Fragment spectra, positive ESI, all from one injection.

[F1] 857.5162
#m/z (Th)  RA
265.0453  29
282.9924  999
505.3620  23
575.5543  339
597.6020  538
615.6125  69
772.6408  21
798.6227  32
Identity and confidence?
Best ion formula, uncertain: C43H79NaO13P+. A better scan would help confirm this. RT 43.9 min.

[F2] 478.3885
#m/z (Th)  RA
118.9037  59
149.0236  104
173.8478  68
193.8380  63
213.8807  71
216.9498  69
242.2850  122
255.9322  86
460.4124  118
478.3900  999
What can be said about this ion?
Best ion formula, uncertain: C29H52NO4+. RT 43.7 min.

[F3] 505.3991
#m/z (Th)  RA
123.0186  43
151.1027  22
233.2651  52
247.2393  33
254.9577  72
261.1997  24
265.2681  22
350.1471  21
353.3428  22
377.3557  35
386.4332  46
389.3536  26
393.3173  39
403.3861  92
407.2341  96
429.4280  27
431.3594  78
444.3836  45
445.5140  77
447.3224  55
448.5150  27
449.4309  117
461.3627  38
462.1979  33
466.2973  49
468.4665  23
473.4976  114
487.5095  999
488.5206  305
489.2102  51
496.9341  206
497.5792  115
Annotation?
Best ion formula, uncertain: C30H53N2O4+. A better scan would help confirm this. RT 43.8 min.

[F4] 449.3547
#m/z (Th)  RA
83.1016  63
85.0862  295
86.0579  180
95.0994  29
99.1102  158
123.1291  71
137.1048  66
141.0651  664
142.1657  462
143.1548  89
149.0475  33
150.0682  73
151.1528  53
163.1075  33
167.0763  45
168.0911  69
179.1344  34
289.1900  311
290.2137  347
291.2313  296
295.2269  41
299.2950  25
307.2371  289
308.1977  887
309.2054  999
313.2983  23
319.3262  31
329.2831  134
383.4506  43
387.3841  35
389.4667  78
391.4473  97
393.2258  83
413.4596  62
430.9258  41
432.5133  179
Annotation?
Low-mass fragments fit 143.1548 C8H19N2+, 141.0651 C6H9N2O2+. RT 44.5 min.

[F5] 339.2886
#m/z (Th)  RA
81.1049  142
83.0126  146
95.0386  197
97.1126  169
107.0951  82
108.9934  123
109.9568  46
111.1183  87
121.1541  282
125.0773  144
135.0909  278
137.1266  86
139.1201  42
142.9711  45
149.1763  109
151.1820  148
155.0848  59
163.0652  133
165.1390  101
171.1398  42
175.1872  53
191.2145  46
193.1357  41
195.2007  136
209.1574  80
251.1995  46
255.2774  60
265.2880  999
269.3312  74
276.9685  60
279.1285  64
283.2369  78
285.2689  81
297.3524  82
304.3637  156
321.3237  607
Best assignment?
Best ion formula, uncertain: C21H39O3+. RT 43.7 min.

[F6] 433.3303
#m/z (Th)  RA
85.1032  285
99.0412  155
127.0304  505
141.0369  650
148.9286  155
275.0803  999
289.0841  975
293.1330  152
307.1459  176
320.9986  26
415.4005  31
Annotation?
Best ion formula, uncertain: C27H45O4+. A better scan would help confirm this. Some main peaks are unassigned, so the spectrum may be mixed. RT 43.5 min.

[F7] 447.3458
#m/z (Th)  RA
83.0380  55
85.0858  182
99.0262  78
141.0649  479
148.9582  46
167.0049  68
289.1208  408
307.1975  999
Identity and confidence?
Best ion formula, uncertain: C28H47O4+. A better scan would help confirm this. Some main peaks are unassigned, so the spectrum may be mixed. RT 44.2 min.

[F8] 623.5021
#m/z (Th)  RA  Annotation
91.0538  437  C7H7+
93.0694  340  C7H9+
95.0852  574  C7H11+
97.1008  125  C7H13+
105.0696  356  C8H9+
107.0852  206  C8H11+
109.1009  400  C8H13+
117.0696  339  C9H9+
119.0853  336  C9H11+
121.1009  149  C9H13+
123.1168  190  C9H15+
129.0696  148  C10H9+
131.0853  452  C10H11+
133.1010  226  C10H13+
135.1169  74  C10H15+
137.1325  56  C10H17+
143.0854  189  C11H11+
145.1011  280  C11H13+
147.1165  116  C11H15+
155.0856  62  C12H11+
157.1010  108  C12H13+
159.1165  191  C12H15+
161.1320  110  C12H17+
169.1011  68  C13H13+
171.1167  101  C13H15+
173.1324  80  C13H17+
183.1163  56  C14H15+
185.1327  64  C14H17+
201.1633  99  C15H21+
239.2368  182  C16H31O+
313.2733  198  C19H37O3+
399.1356  80
455.1977  626
511.2602  907
567.3239  175
623.5034  999  precursor
Best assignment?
The ion is C41H67O4+. Likely class: Glycerolipids. A better scan would help confirm this. RT 43.5 min.

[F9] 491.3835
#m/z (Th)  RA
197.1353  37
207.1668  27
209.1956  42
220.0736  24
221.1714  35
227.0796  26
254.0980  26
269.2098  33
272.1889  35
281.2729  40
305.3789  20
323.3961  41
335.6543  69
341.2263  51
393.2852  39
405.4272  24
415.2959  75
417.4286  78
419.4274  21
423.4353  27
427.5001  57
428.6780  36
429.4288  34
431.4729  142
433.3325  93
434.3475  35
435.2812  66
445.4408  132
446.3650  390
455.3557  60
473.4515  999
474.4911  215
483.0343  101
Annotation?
Best ion formula, uncertain: C29H51N2O4+. A better scan would help confirm this. RT 44.0 min.

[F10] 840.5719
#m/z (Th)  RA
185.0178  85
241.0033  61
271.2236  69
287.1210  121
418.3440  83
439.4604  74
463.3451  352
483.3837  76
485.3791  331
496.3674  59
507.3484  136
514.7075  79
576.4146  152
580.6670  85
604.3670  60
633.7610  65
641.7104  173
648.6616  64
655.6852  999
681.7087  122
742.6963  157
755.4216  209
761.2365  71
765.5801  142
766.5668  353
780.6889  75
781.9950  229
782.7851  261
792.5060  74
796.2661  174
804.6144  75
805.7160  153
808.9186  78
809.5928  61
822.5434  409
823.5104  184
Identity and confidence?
Best ion formula, uncertain: C46H83NO10P+. RT 44.4 min.

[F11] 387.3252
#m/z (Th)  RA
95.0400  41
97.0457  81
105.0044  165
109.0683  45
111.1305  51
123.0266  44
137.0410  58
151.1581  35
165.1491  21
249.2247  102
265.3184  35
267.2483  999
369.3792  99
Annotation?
The ion is C26H43O2+. A better scan would help confirm this. Some main peaks are unassigned, so the spectrum may be mixed. RT 44.1 min.

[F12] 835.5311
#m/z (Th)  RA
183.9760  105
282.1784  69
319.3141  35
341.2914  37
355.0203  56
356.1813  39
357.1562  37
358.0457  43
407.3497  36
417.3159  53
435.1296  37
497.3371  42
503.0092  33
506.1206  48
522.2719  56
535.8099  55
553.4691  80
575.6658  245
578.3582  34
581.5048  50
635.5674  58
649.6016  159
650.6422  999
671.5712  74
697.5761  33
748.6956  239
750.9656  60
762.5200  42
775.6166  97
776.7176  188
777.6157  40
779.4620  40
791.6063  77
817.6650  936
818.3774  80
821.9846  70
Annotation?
Best ion formula, uncertain: C43H80O13P+. Another ion of the same compound would help confirm this. Some main peaks are unassigned, so the spectrum may be mixed. RT 44.5 min.

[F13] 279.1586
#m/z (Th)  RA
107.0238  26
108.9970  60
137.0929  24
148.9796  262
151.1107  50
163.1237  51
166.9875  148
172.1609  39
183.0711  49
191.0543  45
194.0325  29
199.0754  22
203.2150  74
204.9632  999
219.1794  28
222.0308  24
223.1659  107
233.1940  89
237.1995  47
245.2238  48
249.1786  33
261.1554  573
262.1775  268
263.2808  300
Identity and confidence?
The ion is C16H23O4+. A better scan would help confirm this. Some main peaks are unassigned, so the spectrum may be mixed. RT 43.9 min.

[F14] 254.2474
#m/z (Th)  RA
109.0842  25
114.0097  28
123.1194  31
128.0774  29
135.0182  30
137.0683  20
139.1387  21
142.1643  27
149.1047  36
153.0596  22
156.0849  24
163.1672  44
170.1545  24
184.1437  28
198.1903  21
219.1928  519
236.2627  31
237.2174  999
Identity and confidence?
The ion is C16H32NO+. A better scan would help confirm this. RT 44.1 min.

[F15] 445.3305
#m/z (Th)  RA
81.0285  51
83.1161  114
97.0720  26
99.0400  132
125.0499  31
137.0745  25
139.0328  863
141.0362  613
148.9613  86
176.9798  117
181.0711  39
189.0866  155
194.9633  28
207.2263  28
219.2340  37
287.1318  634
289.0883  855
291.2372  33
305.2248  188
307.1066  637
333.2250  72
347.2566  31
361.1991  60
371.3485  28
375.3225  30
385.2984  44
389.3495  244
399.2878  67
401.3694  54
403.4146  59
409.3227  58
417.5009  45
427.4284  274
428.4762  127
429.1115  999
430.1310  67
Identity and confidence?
Best ion formula, uncertain: C28H45O4+. A better scan would help confirm this. Some main peaks are unassigned, so the spectrum may be mixed. RT 44.2 min.

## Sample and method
Sample origin: Homo sapiens
Acquired on: LTQ Orbitrap Velos
This injection: time: 18 hours; treatment: mock infection; material: Calu-3 2B4 cells; method: lipidomics, positive mode
Data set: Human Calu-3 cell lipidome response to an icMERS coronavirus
